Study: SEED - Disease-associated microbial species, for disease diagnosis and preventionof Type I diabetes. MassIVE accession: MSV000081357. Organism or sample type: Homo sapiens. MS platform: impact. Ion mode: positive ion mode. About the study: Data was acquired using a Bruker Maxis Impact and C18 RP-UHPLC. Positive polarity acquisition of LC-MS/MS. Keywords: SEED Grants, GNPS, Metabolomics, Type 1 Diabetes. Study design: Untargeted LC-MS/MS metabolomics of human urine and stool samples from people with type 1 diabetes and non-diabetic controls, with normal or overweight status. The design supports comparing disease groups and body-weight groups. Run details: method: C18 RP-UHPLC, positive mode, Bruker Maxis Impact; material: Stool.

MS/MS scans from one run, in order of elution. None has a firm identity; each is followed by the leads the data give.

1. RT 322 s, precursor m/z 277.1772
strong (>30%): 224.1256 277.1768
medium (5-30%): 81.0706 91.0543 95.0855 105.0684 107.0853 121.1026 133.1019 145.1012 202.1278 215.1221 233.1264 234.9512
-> Tentative composition C17H25O3+. A better scan would help confirm this.

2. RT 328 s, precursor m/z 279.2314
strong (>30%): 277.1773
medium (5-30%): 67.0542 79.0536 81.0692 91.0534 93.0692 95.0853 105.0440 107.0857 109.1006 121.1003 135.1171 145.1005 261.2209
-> The ion is C18H31O2+. A better scan would help confirm this. Estimated probability 0.96.
Annotated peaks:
- 261.2209 C18H29O+ loss of H2O
- 145.1005 C11H13+ loss of C7H18O2
- 135.1171 C10H15+ loss of C8H16O2
- 121.1003 C9H13+ loss of C9H18O2
- 109.1006 C8H13+ loss of C10H18O2
- 107.0857 C8H11+ loss of C10H20O2
- 95.0853 C7H11+ loss of C11H20O2
- 93.0692 C7H9+ loss of C11H22O2
- 91.0534 C7H7+ loss of C11H24O2
- 81.0692 C6H9+ loss of C12H22O2
- 79.0536 C6H7+
- 67.0542 C5H7+

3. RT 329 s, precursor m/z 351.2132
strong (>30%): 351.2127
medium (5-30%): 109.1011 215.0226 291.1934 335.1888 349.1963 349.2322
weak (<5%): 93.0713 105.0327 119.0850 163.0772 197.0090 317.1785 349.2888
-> Tentative composition C20H31O5+. A better scan would help confirm this. Estimated probability 0.80.
Annotated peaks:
- 335.1888 C19H27O5+ loss of CH4
- 317.1785 C19H25O4+ loss of CH6O
- 291.1934 C18H27O3+ loss of C2H4O2
- 163.0772 C10H11O2+ loss of C10H20O3
- 119.0850 C9H11+
- 109.1011 C8H13+
- 105.0327 C7H5O+
- 93.0713 C7H9+

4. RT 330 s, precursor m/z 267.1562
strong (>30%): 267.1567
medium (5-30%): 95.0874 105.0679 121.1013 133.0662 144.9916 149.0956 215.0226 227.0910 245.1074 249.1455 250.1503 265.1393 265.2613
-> The ion is C15H23O4+. A better scan would help confirm this.

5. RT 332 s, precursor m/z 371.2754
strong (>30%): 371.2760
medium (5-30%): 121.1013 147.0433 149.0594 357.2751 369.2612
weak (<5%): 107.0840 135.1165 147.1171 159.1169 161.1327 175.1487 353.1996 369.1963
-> No confident match or formula.

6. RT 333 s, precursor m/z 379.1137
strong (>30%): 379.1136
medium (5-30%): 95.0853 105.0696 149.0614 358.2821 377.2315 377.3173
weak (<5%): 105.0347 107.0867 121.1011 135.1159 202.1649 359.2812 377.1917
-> By mass alone: 107.0867 C8H11+.

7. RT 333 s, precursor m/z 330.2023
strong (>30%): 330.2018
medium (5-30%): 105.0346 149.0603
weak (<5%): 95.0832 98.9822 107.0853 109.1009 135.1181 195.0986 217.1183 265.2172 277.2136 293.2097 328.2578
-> By mass alone: 135.1181 C10H15+. Formula candidates: C15H28N3O5+, score 0.12.

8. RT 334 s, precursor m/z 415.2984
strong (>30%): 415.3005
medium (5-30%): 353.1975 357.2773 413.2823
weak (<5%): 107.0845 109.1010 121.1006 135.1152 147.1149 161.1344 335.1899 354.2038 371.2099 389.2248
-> Unknown.
